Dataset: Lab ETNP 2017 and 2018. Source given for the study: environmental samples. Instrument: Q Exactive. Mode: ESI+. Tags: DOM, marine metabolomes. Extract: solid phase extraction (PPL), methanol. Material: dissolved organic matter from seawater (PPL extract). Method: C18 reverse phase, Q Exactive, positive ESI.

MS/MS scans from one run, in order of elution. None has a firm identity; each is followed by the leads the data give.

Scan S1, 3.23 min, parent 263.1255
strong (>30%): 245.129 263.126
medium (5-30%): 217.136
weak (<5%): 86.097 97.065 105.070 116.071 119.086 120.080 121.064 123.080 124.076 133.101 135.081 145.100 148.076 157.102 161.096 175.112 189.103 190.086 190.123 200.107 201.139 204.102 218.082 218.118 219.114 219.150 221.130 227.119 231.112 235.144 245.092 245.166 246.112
The ion is C13H20NaO4+. Another ion of the same compound would help confirm this.

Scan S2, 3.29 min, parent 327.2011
strong (>30%): 89.060 [C4H9O2+] 133.086 [C6H13O3+] 327.205
medium (5-30%): 177.112 [C8H17O4+] 310.129
weak (<5%): 83.049 95.049 203.106 238.143 291.161 309.129
Tentatively heptaethylene glycol, OCCOCCOCCOCCOCCOCCOCCO or a related isomer (C14H30O8, [M+H]+). (p = 0.68).
Candidates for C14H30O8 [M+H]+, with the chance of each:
heptaethylene glycol, OCCOCCOCCOCCOCCOCCOCCO (13%)
other (87%)

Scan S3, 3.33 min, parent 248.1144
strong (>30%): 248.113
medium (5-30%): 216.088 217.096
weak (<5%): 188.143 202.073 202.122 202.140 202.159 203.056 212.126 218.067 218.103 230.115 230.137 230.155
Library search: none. Tentative formulas, best first: C11H22NOS2+, score 0.23. Mass differences fit CH2O to 218.103, CH4O to 216.088, C2H6O to 202.073.

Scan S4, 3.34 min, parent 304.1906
strong (>30%): 304.191 [C18H26NO3+ precursor]
weak (<5%): 85.029 [C4H5O2+] 100.076 [C5H10NO+] 104.026 [C7H4O+•] 105.034 [C7H5O+] 105.070 [C8H9+] 106.023 111.117 [C8H15+] 119.086 [C9H11+] 135.080 [C9H11O+] 136.076 [C8H10NO+] 145.134 146.096 [C10H12N+] 176.106 [C11H14NO+] 207.114 230.118 [C14H16NO2+ loss of C4H10O] 244.134 [C15H18NO2+ loss of C3H8O] 251.128 258.149 [C16H20NO2+ loss of C2H6O] 269.138 286.118 286.148 286.180 [C18H24NO2+ loss of H2O] 287.142
Tentative composition C18H26NO3+. (p = 0.69)

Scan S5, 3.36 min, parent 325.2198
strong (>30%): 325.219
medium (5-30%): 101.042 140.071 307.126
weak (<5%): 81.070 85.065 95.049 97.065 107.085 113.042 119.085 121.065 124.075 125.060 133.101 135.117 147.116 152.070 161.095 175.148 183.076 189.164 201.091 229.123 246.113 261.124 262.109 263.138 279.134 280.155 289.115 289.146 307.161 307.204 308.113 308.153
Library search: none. Formula: undetermined. Low-mass fragments fit 147.116 C11H15+, 135.117 C10H15+, 133.101 C10H13+, 125.060 C7H9O2+, 124.075 C7H10NO+, 121.065 C8H9O+, 119.085 C9H11+, 107.085 C8H11+, 97.065 C6H9O+, 95.049 C6H7O+, 85.065 C5H9O+, 81.070 C6H9+.

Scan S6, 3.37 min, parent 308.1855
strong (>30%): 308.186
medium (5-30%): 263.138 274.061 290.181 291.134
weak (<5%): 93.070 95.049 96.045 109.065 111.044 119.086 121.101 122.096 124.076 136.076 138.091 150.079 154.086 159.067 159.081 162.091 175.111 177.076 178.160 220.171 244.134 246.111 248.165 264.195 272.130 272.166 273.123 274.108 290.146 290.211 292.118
Tentative composition C17H26NO4+. A better scan would help confirm this.

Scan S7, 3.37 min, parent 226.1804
strong (>30%): 226.180 [C13H24NO2+ precursor]
medium (5-30%): 84.081 [C5H10N+] 180.138 [C11H18NO+ loss of C2H6O]
weak (<5%): 93.070 [C7H9+] 95.085 [C7H11+] 106.065 [C7H8N+] 107.086 [C8H11+] 114.091 [C6H12NO+] 124.076 [C7H10NO+] 137.096 [C9H13O+ loss of C4H11NO] 138.091 [C8H12NO+ loss of C5H12O] 162.091 162.127 [C11H16N+ loss of C2H8O2] 166.159 [C11H20N+ loss of C2H4O2] 183.111 183.186 190.086 190.122 198.135 208.096 208.133 208.170 [C13H22NO+ loss of H2O]
Tentative composition C13H24NO2+. (p = 0.72)

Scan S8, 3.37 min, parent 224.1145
strong (>30%): 224.113 [C9H14N5O2+ precursor]
medium (5-30%): 150.102 [C8H12N3+ loss of CH2N2O2] 206.117 209.091 [C8H11N5O2+•]
weak (<5%): 96.081 105.069 108.080 109.065 110.059 119.085 121.101 124.075 136.075 137.096 138.091 154.086 155.974 161.096 163.112 164.070 164.106 [C8H12N4+•] 165.090 166.086 168.076 178.086 178.121 179.081 186.126 188.106 189.091 194.067 206.153 207.100 208.082
Ion C9H14N5O2+, likely [M+H]+ of C9H13N5O2; structure open. (p = 0.72)

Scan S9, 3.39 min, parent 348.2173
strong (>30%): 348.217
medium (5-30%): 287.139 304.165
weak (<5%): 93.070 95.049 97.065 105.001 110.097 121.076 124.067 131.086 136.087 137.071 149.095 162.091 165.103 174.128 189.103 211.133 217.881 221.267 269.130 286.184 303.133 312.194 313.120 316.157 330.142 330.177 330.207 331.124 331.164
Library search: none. Formula: undetermined. Mass differences fit H2O to 330.207. Low-mass fragments fit 137.071 C7H9N2O+, 136.087 C7H10N3+, 97.065 C6H9O+.

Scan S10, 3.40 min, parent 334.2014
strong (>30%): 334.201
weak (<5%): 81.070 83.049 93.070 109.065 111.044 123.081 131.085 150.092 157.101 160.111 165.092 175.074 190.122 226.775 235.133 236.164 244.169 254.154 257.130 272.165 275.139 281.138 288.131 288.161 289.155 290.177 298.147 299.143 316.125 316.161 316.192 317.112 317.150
The ion is C19H28NO4+.

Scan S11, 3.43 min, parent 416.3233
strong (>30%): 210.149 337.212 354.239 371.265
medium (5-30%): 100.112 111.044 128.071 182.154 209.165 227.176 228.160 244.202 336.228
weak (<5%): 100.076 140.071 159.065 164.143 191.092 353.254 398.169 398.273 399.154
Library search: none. Formula: undetermined. Mass differences fit C2H7N to 371.265. Low-mass fragments fit 128.071 C6H10NO2+, 111.044 C6H7O2+, 100.112 C6H14N+.

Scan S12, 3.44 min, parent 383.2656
strong (>30%): 210.149 [C12H20NO2+] 256.201 337.213 [C18H29N2O4+ loss of CH6N2] 354.239 [C18H32N3O4+ loss of CH3N] 366.160
medium (5-30%): 81.033 [C5H5O+] 81.070 [C6H9+] 83.049 [C5H7O+] 86.979 95.049 [C6H7O+] 112.112 [C7H14N+] 128.070 [C6H10NO2+] 137.059 [C8H9O2+] 182.154 [C11H20NO+] 227.176 [C12H23N2O2+] 343.728 348.151 365.160
Ion C19H35N4O4+, likely [M+H]+ of C19H34N4O4; structure open. (p = 0.82)

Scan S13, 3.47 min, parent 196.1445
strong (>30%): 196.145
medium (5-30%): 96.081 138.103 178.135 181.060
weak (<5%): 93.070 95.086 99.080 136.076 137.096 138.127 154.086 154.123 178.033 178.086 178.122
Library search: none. Formula: undetermined. Mass differences fit H2O to 178.135. Low-mass fragments fit 138.103 C7H12N3+, 137.096 C9H13O+, 136.076 C8H10NO+, 99.080 C6H11O+, 96.081 C6H10N+, 95.086 C7H11+, 93.070 C7H9+.

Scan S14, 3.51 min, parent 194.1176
strong (>30%): 194.118 [C11H16NO2+ precursor]
medium (5-30%): 135.044 [C8H7O2+ loss of C3H9N] 136.076 [C8H10NO+ loss of C3H6O] 138.091 [C8H12NO+ loss of C3H4O] 148.076 [C9H10NO+ loss of C2H6O] 149.096 [C10H13O+ loss of CH3NO] 166.123 [C10H16NO+ loss of CO] 176.071 176.106 [C11H14NO+ loss of H2O]
weak (<5%): 79.054 91.054 95.049 97.065 98.060 107.049 [C7H7O+ loss of C4H9NO] 107.086 [C8H11+ loss of C3H5NO2] 110.060 [C6H8NO+ loss of C5H8O] 120.081 [C8H10N+ loss of C3H6O2] 122.060 124.076 134.060 [C8H8NO+ loss of C3H8O] 135.080 147.068 150.091 [C9H12NO+ loss of C2H4O] 151.075 [C9H11O2+ loss of C2H5N] 152.107 [C9H14NO+ loss of C2H2O] 158.060 163.050 166.032 166.086 [C9H12NO2+ loss of C2H4] 167.056 176.089 176.143 177.090 [C11H13O2+ loss of NH3] 177.128 180.076
Ion C11H16NO2+, likely [M+H]+ of C11H15NO2; structure open. (p = 0.71)

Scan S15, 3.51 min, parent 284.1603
strong (>30%): 284.160 [C13H22N3O4+ precursor]
medium (5-30%): 170.093 [C7H12N3O2+] 248.141 266.150 [C13H20N3O3+ loss of H2O] 266.211
weak (<5%): 96.081 [C6H10N+] 98.096 [C6H12N+] 110.071 [C5H8N3+] 111.080 [C7H11O+] 114.091 [C6H12NO+] 126.102 [C6H12N3+] 156.077 [C6H10N3O2+] 204.150 [C12H18N3+ loss of CH4O4] 206.129 [C11H16N3O+ loss of C2H6O3] 222.161 [C12H20N3O+ loss of CH2O3] 224.103 [C10H14N3O3+ loss of C3H8O] 224.128 [C12H18NO3+ loss of CH4N2O] 239.139 [C12H19N2O3+ loss of CH3NO] 240.135 240.171 [C12H22N3O2+ loss of CO2] 266.176 267.133
Tentative composition C13H22N3O4+. (p = 0.85)

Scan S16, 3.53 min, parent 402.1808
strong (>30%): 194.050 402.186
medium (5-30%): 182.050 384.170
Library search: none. Tentative formulas, best first: C15H34NO7P2+, score 0.20. Mass differences fit H2O to 384.170.
